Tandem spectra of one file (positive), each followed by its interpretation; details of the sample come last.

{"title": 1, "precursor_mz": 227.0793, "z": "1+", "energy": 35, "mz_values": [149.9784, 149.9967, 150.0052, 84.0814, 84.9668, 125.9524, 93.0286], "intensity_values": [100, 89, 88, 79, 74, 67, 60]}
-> Composition C8H16KN2O3+; not identified further. This ion alone may not settle the call. Some main peaks are unassigned, so the spectrum may be mixed. RT 6.5 min.

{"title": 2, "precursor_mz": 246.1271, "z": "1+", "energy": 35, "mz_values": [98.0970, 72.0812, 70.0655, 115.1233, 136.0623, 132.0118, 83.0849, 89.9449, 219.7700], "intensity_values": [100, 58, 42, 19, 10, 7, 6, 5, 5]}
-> Best ion formula, uncertain: C10H20N3O2S+. Estimated probability 0.68. RT 6.5 min.
Fragment ions: 70.0655: C4H8N+; 72.0812: C4H10N+; 98.0970: C6H12N+; 115.1233: C6H15N2+; 132.0118: C4H6NO2S+

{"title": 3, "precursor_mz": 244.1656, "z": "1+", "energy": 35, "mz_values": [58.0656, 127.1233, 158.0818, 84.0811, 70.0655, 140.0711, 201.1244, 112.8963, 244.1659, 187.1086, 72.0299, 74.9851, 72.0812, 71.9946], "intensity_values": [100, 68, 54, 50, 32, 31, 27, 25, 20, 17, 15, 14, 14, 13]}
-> Best ion formula, uncertain: C11H22N3O3+. Estimated probability 0.61. RT 6.6 min.
Fragment ions: 58.0656: C3H8N+; 70.0655: C4H8N+; 72.0812: C4H10N+; 84.0811: C5H10N+; 127.1233: C7H15N2+; 140.0711: C7H10NO2+; 158.0818: C7H12NO3+ (loss of C4H10N2); 187.1086: C8H15N2O3+ (loss of C3H7N); 201.1244: C9H17N2O3+ (loss of C2H5N); 244.1659: C11H22N3O3+ precursor

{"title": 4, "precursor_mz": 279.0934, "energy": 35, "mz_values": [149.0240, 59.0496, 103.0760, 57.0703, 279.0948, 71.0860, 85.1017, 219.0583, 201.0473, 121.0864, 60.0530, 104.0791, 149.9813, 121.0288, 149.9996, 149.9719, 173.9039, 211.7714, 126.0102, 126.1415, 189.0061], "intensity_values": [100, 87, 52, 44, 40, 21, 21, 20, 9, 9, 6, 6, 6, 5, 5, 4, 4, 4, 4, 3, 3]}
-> Best ion formula, uncertain: C18H16OP+. The spectrum may be mixed. RT 6.6 min.

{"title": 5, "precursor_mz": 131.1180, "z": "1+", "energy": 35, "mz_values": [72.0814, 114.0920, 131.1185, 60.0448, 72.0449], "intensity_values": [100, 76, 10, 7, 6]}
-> Likely N-acetylputrescine, CC(=O)NCCCCN (C6H14N2O, [M+H]+). Likely class: Carboximidic acids and derivatives. Estimated probability 0.83. RT 6.7 min.
Ranked candidates for C6H14N2O [M+H]+: 83% N-acetylputrescine, CC(=O)NCCCCN; 17% none of these
Fragment ions: 60.0448: C2H6NO+ (loss of C4H9N); 72.0449: C3H6NO+ (loss of C3H9N); 72.0814: C4H10N+ (*CCCCN); 114.0920: C6H12NO+ (loss of NH3); 131.1185: C6H15N2O+ precursor

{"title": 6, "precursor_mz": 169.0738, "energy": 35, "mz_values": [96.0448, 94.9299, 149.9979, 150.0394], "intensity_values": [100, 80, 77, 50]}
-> Composition C6H14KN2O+; not identified further. This ion alone may not settle the call. Some main peaks are unassigned, so the spectrum may be mixed. RT 6.7 min.

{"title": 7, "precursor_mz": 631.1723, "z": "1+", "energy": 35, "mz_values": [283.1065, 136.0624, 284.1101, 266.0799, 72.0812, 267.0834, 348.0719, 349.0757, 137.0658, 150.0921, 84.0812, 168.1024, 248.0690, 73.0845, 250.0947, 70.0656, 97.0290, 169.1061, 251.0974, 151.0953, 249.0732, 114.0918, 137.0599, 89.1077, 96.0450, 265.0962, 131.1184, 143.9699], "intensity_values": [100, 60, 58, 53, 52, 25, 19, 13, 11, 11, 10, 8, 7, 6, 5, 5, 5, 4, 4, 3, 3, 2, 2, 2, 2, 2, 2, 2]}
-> Ion C19H34N7O13P2+, likely [M+H]+ of C19H33N7O13P2; structure open. Likely class: Purine nucleotides. What was isolated is the M+1 isotope of that ion. Estimated probability 0.85. RT 6.7 min.

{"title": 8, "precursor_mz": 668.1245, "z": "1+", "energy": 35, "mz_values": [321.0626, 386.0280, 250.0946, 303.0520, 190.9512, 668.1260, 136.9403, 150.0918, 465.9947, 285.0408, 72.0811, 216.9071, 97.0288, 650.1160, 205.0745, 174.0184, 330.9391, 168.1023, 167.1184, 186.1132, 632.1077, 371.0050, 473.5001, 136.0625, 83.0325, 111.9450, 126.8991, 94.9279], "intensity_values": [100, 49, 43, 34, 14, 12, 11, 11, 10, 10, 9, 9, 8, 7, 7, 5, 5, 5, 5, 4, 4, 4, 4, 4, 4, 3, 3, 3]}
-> Ion C19H33KN7O13P2+, likely [M+K]+ of C19H33N7O13P2; structure open. Likely class: Purine nucleotides. This ion alone may not settle the call. Estimated probability 0.85. RT 6.7 min.
Fragment ions: 72.0811: C4H10N+; 97.0288: C5H5O2+; 650.1160: C19H31KN7O12P2+ (loss of H2O); 668.1260: C19H33KN7O13P2+ precursor

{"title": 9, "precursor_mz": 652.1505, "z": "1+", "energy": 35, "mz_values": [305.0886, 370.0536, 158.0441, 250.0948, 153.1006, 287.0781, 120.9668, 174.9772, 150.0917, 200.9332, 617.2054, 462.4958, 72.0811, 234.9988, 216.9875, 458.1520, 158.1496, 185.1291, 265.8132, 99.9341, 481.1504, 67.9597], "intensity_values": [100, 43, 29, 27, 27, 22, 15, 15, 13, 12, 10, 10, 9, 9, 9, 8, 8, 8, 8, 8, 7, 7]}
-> Ion C19H33N7NaO13P2+, likely [M+Na]+ of C19H33N7O13P2; structure open. Likely class: Purine nucleotides. This ion alone may not settle the call. Estimated probability 0.85. RT 6.8 min.
Fragment ions: 72.0811: C4H10N+; 153.1006: C6H14N2NaO+

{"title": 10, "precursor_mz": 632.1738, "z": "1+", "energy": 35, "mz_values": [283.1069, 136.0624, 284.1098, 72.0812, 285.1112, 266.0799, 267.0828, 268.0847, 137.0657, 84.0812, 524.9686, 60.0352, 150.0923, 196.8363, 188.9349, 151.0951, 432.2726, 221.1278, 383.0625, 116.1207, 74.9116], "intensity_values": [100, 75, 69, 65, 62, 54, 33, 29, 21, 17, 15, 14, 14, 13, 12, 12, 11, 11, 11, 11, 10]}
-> No formula scored well. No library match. RT 6.8 min.

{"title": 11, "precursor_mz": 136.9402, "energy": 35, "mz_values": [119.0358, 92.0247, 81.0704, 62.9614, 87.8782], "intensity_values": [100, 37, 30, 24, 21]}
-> No formula scored well. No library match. RT 6.8 min.

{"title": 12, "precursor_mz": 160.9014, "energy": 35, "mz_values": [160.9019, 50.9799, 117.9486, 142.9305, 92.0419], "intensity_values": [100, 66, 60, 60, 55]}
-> Likely inorganic or metal-containing ion. Estimated probability 0.65. RT 6.8 min.

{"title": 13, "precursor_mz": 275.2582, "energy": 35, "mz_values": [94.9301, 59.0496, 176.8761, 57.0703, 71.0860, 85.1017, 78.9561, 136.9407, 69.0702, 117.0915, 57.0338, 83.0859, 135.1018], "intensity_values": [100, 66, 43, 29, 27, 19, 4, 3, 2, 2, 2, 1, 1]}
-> Ion C16H35O3+, likely [M+H]+ of C16H34O3; structure open. Some main peaks are unassigned, so the spectrum may be mixed. RT 7.1 min.

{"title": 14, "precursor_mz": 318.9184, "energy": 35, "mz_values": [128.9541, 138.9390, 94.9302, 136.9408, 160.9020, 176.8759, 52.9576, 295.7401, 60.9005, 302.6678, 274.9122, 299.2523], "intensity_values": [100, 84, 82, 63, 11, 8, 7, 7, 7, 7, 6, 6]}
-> Likely inorganic or metal-containing ion. Estimated probability 0.80. RT 7.1 min.

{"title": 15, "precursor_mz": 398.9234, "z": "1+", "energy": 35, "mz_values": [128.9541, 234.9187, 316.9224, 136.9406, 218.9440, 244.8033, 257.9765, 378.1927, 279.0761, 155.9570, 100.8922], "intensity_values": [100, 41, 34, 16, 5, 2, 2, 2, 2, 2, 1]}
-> Likely inorganic or metal-containing ion. Estimated probability 0.80. RT 7.1 min.

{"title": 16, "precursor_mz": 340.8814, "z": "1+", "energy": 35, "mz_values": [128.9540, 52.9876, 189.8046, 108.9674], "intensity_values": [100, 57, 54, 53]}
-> Likely inorganic or metal-containing ion. Estimated probability 0.65. RT 7.1 min.

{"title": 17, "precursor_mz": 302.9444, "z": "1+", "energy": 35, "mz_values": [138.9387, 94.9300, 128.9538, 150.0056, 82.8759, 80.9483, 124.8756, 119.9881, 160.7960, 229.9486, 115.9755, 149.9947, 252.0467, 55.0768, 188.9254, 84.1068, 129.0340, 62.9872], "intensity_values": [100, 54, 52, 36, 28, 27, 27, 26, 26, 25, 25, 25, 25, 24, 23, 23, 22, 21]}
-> Likely inorganic or metal-containing ion. Estimated probability 0.65. RT 7.2 min.

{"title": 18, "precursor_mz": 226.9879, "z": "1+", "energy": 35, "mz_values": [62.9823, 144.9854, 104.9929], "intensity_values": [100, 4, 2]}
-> Likely salt cluster ion: C4H7O5Na4+. Estimated probability 0.97. RT 7.5 min.

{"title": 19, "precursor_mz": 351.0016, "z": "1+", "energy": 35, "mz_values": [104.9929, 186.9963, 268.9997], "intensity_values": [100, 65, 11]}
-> Likely salt cluster ion: C8H12O8Na5+. Estimated probability 0.97. RT 7.5 min.

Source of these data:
Organism: Vibrio cholerae
Mass spectrometer: Thermo Fusion Orbitrap
Sample: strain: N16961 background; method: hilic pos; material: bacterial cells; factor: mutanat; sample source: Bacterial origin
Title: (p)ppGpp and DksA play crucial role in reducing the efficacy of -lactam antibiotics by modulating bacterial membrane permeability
